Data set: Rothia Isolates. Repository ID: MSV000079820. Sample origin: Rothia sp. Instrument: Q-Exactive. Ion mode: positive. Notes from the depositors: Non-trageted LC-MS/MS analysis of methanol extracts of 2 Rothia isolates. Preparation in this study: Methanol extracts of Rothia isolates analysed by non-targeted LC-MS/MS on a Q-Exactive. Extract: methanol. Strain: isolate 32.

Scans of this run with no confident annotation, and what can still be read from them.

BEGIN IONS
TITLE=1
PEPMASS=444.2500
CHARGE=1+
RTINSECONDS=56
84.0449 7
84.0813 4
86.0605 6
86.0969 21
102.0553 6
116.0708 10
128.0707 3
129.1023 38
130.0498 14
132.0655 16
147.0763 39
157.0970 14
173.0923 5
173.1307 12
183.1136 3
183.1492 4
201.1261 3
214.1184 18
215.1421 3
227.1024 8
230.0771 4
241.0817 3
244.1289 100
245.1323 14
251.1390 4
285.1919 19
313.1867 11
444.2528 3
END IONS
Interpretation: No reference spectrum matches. No formula scored well. Low-mass fragments fit 157.0970 C7H13N2O2+, 147.0763 C5H11N2O3+, 132.0655 C5H10NO3+, 130.0498 C5H8NO3+, 129.1023 C6H13N2O+, 116.0708 C5H10NO2+, 102.0553 C4H8NO2+, 86.0969 C5H12N+, 86.0605 C4H8NO+, 84.0449 C4H6NO+.

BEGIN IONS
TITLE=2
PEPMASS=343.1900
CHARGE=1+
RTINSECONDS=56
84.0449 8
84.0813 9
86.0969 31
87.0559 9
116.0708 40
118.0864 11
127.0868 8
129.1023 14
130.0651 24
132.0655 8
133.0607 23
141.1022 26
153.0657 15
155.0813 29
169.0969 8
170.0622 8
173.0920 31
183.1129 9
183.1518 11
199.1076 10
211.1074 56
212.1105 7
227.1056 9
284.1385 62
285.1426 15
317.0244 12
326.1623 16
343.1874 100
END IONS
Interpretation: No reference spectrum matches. No formula scored well. Low-mass fragments fit 169.0969 C8H13N2O2+, 155.0813 C7H11N2O2+, 153.0657 C7H9N2O2+, 141.1022 C7H13N2O+, 132.0655 C5H10NO3+, 130.0651 C9H8N+, 129.1023 C6H13N2O+, 127.0868 C6H11N2O+, 118.0864 C5H12NO2+, 116.0708 C5H10NO2+, 87.0559 C3H7N2O+, 86.0969 C5H12N+, 84.0813 C5H10N+, 84.0449 C4H6NO+.

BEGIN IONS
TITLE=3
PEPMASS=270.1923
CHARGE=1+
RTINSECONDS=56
84.0449 2
86.0969 4 C5H12N+
98.0604 6 C5H8NO+
116.0708 5 C5H10NO2+
118.0864 2
129.1023 2
141.1020 2
166.1223 2
182.1650 3
183.1133 5 C9H15N2O2+ (loss of C3H9N3)
183.1490 23 C10H19N2O+ (loss of C2H5N3O)
184.1526 3
210.1599 4 C11H20N3O+ (loss of CH4N2O)
211.1439 83 C11H19N2O2+ (loss of CH5N3)
212.1472 13
229.1181 3
252.1130 2
253.1656 15 C12H21N4O2+ (loss of NH3)
254.1691 3
270.1921 100 C12H24N5O2+ precursor
END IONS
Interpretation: Tentatively cyclo(L-Leu-Arg), CC(C)CC1NC(=O)C(CCCNC(=N)N)NC1=O or a related isomer (C12H23N5O2, [M+H]+). Class: Carboxylic acids and derivatives.
Candidates for C12H23N5O2 [M+H]+, with the chance of each: cyclo(L-Leu-Arg), CC(C)CC1NC(=O)C(CCCNC(=N)N)NC1=O, p=42% | CCC(C)C1NC(=O)C(CCCNC(=N)N)NC1=O (in silico), p=8% | not listed, p=50%

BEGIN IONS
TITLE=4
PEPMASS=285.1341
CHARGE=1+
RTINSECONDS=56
82.0530 3
83.0609 4 C4H7N2+
84.0448 3 C4H6NO+
86.0969 9 C5H12N+
110.0715 60 C5H8N3+
111.0749 3
116.0707 22 C5H10NO2+
118.0864 6 C5H12NO2+
120.0808 14 C8H10N+
127.0866 6 C6H11N2O+
138.0661 3 C6H8N3O+
141.1020 6 C7H13N2O+
143.1178 5
155.0813 12 C7H11N2O2+
166.0609 15 C7H8N3O2+
169.0605 3
169.0969 3 C8H13N2O2+
173.0919 8
211.1074 13
212.1180 25 C13H14N3+ (loss of C2H3NO2)
213.1214 5
240.1120 2
240.1338 3
257.0808 4
257.1391 15 C14H17N4O+ (loss of CO)
258.1422 3
268.1070 9
285.1340 100 C15H17N4O2+ precursor
END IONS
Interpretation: Tentatively CYCLO(-HIS-PHE), O=C1NC(Cc2cnc[nH]2)C(=O)NC1Cc1ccccc1 or a related isomer (C15H16N4O2, [M+H]+). Class: Carboxylic acids and derivatives.
Candidates for C15H16N4O2 [M+H]+, with the chance of each: CYCLO(-HIS-PHE), O=C1NC(Cc2cnc[nH]2)C(=O)NC1Cc1ccccc1, p=60% | not listed, p=40%

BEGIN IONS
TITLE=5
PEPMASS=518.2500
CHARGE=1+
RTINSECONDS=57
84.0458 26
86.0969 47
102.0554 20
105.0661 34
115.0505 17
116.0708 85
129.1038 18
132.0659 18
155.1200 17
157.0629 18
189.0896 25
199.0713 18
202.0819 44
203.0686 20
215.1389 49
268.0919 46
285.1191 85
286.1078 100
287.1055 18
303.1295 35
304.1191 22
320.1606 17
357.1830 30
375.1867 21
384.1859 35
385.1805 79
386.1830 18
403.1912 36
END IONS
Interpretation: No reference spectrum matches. No formula scored well. Low-mass fragments fit 132.0659 C5H10NO3+, 116.0708 C5H10NO2+, 115.0505 C4H7N2O2+, 105.0661 C3H9N2O2+, 102.0554 C4H8NO2+, 86.0969 C5H12N+.

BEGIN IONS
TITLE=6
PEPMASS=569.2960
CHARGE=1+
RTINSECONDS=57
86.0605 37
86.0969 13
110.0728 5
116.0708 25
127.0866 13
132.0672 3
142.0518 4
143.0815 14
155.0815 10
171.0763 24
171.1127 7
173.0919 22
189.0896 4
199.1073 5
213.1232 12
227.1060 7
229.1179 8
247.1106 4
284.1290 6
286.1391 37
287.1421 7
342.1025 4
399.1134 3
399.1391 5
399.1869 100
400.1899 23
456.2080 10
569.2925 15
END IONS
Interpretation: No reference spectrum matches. Ranked ion formulas (unconfirmed): C30H41N4O7+, score 0.10. Low-mass fragments fit 173.0919 C7H13N2O3+, 171.1127 C8H15N2O2+, 171.0763 C7H11N2O3+, 155.0815 C7H11N2O2+, 143.0815 C6H11N2O2+, 127.0866 C6H11N2O+, 116.0708 C5H10NO2+, 86.0969 C5H12N+, 86.0605 C4H8NO+.

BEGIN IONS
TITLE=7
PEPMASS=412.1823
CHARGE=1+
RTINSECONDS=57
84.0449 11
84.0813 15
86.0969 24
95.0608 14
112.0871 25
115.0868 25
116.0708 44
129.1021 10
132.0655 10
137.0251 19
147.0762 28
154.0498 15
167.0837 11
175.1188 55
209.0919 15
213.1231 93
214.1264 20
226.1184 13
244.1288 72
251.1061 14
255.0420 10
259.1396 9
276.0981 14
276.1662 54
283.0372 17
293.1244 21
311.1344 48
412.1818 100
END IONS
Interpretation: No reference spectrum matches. Ranked ion formulas (unconfirmed): C17H26N5O7+, score 0.29. Low-mass fragments fit 154.0498 C7H8NO3+, 147.0762 C5H11N2O3+, 132.0655 C5H10NO3+, 129.1021 C6H13N2O+, 116.0708 C5H10NO2+, 115.0868 C5H11N2O+, 112.0871 C5H10N3+, 95.0608 C5H7N2+, 86.0969 C5H12N+, 84.0813 C5H10N+, 84.0449 C4H6NO+.

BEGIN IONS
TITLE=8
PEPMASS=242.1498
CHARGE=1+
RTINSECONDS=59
84.0449 31 C4H6NO+
86.0969 77 C5H12N+
87.1001 5
98.9845 6
109.0287 2
113.0712 2
113.9638 4
129.0659 22 C5H9N2O2+
131.9741 2
141.0657 9 C6H9N2O2+
167.0814 3
169.1334 3
197.1283 100 C10H17N2O2+ (loss of CH3NO)
198.1317 13
225.1231 93 C11H17N2O3+ (loss of NH3)
226.1264 15
242.1490 4 C11H20N3O3+ precursor
END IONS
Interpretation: Tentatively CC(C)CC1NC(=O)C(CCC(N)=O)NC1=O or a related isomer (C11H19N3O3, [M+H]+). Class: Carboxylic acids and derivatives.
Candidates for C11H19N3O3 [M+H]+, with the chance of each: CC(C)CC1NC(=O)C(CCC(N)=O)NC1=O, p=63% | 3-(5-butan-2-yl-3,6-dioxopiperazin-2-yl)propanamide, CCC(C)C1NC(=O)C(CCC(N)=O)NC1=O (in silico), p=3% | not listed, p=34%

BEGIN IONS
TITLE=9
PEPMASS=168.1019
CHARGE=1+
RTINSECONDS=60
98.0967 2
99.0556 4
113.1075 13
141.1020 14
150.0911 100 C9H12NO+ (loss of H2O)
151.0948 12
168.1017 33 C9H14NO2+ precursor
END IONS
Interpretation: Ion C9H14NO2+, likely [M+H]+ of C9H13NO2; structure open.

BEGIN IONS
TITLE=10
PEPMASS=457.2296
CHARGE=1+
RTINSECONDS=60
84.0449 22 C4H6NO+
84.0812 3
86.0605 2
86.0969 6 C5H12N+
102.0553 2
116.0708 9 C5H10NO2+
118.0864 36 C5H12NO2+
127.0865 6 C6H11N2O+
129.1021 3
138.0913 4
155.0813 6 C7H11N2O2+
155.1177 4 C8H15N2O+
183.1126 96 C9H15N2O2+
184.1161 12
211.1075 14 C10H15N2O3+
212.1087 3
215.1388 4 C10H19N2O3+
217.1180 10 C9H17N2O4+
229.1180 100 C10H17N2O4+
230.1211 14
245.0754 2
297.1910 3
END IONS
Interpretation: Best ion formula, uncertain: C20H33N4O8+. Class: Carboxylic acids and derivatives.

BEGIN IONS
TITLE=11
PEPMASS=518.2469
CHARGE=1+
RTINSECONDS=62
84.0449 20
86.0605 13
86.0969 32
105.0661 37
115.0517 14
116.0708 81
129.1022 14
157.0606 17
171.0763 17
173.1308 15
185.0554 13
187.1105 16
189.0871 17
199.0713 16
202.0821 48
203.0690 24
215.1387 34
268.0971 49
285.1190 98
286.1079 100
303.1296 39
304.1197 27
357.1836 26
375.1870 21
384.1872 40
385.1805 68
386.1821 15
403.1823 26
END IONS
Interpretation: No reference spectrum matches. No formula scored well. Low-mass fragments fit 171.0763 C7H11N2O3+, 157.0606 C6H9N2O3+, 129.1022 C6H13N2O+, 116.0708 C5H10NO2+, 105.0661 C3H9N2O2+, 86.0969 C5H12N+, 86.0605 C4H8NO+, 84.0449 C4H6NO+.

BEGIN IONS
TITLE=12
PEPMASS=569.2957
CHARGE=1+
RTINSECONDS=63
86.0605 41 C4H8NO+
86.0970 15 C5H12N+
110.0716 6 C5H8N3+
116.0708 27 C5H10NO2+
127.0867 13 C6H11N2O+
142.0502 4 C6H8NO3+
143.0815 16 C6H11N2O2+
155.0812 8 C7H11N2O2+
171.0762 26 C7H11N2O3+
171.1151 8
173.0919 23 C7H13N2O3+
189.0896 3
199.1073 5 C9H15N2O3+
213.1231 11 C10H17N2O3+
227.1022 7 C10H15N2O4+
229.1189 5
243.1125 3
247.1104 5
284.1288 10 C17H18NO3+
284.1646 3
286.1393 44 C12H20N3O5+
287.1476 6
341.1452 5 C14H21N4O6+
399.1870 100 C17H27N4O7+
400.1898 26
456.2077 9 C19H30N5O8+
457.2218 3
569.2917 14 C25H41N6O9+ precursor
END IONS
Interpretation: Best ion formula, uncertain: C25H41N6O9+. Class: Polypeptides.

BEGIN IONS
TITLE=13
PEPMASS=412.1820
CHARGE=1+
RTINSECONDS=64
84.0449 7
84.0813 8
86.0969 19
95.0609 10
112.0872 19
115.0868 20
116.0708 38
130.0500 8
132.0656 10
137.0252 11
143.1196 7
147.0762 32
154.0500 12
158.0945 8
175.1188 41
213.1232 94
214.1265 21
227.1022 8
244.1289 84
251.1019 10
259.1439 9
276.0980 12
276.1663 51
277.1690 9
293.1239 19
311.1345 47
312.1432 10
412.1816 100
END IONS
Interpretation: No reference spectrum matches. Ranked ion formulas (unconfirmed): C17H26N5O7+, score 0.36. Low-mass fragments fit 154.0500 C7H8NO3+, 147.0762 C5H11N2O3+, 132.0656 C5H10NO3+, 130.0500 C5H8NO3+, 116.0708 C5H10NO2+, 115.0868 C5H11N2O+, 112.0872 C5H10N3+, 95.0609 C5H7N2+, 86.0969 C5H12N+, 84.0813 C5H10N+, 84.0449 C4H6NO+.

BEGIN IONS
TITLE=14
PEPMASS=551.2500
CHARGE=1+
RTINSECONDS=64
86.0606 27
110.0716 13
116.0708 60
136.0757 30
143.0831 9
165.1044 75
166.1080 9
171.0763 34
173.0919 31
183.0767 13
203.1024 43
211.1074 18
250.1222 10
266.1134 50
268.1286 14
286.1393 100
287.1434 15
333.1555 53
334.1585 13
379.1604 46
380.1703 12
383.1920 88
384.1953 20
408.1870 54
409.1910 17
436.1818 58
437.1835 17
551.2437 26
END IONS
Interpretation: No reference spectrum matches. No formula scored well. Low-mass fragments fit 173.0919 C7H13N2O3+, 171.0763 C7H11N2O3+, 136.0757 C8H10NO+, 116.0708 C5H10NO2+, 110.0716 C5H8N3+, 86.0606 C4H8NO+.

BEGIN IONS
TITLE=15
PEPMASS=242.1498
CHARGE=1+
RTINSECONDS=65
84.0449 35 C4H6NO+
86.0969 81 C5H12N+
87.1001 5
113.0712 2
113.9638 4
129.0658 24 C5H9N2O2+
131.9742 2
141.0657 8 C6H9N2O2+
169.1333 3
197.1282 100 C10H17N2O2+ (loss of CH3NO)
198.1316 14
225.1230 90 C11H17N2O3+ (loss of NH3)
226.1263 15
242.1491 3 C11H20N3O3+ precursor
END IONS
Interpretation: Tentatively CC(C)CC1NC(=O)C(CCC(N)=O)NC1=O or a related isomer (C11H19N3O3, [M+H]+). Class: Carboxylic acids and derivatives.
Candidates for C11H19N3O3 [M+H]+, with the chance of each: CC(C)CC1NC(=O)C(CCC(N)=O)NC1=O, p=63% | 3-(5-butan-2-yl-3,6-dioxopiperazin-2-yl)propanamide, CCC(C)C1NC(=O)C(CCC(N)=O)NC1=O (in silico), p=3% | not listed, p=34%

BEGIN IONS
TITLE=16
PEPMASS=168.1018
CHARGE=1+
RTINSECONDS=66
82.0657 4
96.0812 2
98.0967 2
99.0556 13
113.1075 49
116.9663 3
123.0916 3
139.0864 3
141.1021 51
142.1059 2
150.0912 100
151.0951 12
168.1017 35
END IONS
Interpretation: Ion C9H14NO2+, likely [M+H]+ of C9H13NO2; structure open.

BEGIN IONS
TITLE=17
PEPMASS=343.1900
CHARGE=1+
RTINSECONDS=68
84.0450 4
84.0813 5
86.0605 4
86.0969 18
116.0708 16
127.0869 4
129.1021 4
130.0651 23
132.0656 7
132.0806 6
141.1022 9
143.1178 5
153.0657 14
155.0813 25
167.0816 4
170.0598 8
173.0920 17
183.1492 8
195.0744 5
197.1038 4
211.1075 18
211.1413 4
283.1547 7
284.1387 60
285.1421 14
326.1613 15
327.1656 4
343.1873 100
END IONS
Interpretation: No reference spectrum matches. No formula scored well. Low-mass fragments fit 167.0816 C8H11N2O2+, 155.0813 C7H11N2O2+, 153.0657 C7H9N2O2+, 143.1178 C7H15N2O+, 141.1022 C7H13N2O+, 132.0806 C9H10N+, 132.0656 C5H10NO3+, 130.0651 C9H8N+, 129.1021 C6H13N2O+, 127.0869 C6H11N2O+, 116.0708 C5H10NO2+, 86.0969 C5H12N+, 86.0605 C4H8NO+, 84.0813 C5H10N+, 84.0450 C4H6NO+.

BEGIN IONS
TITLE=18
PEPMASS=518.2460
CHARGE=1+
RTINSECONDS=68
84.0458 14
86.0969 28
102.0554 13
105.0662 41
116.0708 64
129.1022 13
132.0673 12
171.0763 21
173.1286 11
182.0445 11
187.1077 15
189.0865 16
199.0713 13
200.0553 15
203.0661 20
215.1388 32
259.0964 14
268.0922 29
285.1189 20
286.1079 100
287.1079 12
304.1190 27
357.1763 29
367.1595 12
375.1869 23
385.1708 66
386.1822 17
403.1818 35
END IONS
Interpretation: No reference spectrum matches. No formula scored well. Low-mass fragments fit 173.1286 C8H17N2O2+, 171.0763 C7H11N2O3+, 129.1022 C6H13N2O+, 116.0708 C5H10NO2+, 105.0662 C3H9N2O2+, 102.0554 C4H8NO2+, 86.0969 C5H12N+.

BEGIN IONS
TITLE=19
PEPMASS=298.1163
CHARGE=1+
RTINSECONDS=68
84.0449 6 C4H6NO+
84.0813 13 C5H10N+
86.0606 6 C4H8NO+
86.0969 19 C5H12N+
110.0716 12 C5H8N3+
114.0565 3
116.0709 18 C5H10NO2+
128.0707 4 C6H10NO2+
129.1024 4 C6H13N2O+
132.0672 3 C8H8N2+•
136.0634 12 C7H8N2O+•
137.0251 3
141.0676 4
141.1024 10 C7H13N2O+
155.1183 6 C8H15N2O+
163.0446 3
166.0609 4 C7H8N3O2+
167.0839 5
169.0607 13 C7H9N2O3+
169.0972 10 C8H13N2O2+
183.1127 5 C9H15N2O2+
183.1490 10
185.0922 4 C8H13N2O3+
201.1234 5
211.1470 4
253.1223 4
270.1819 5
298.1158 100 C14H17N3NaO3+ precursor
END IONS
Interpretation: Best ion formula, uncertain: C14H17N3NaO3+. This ion alone may not settle the call.
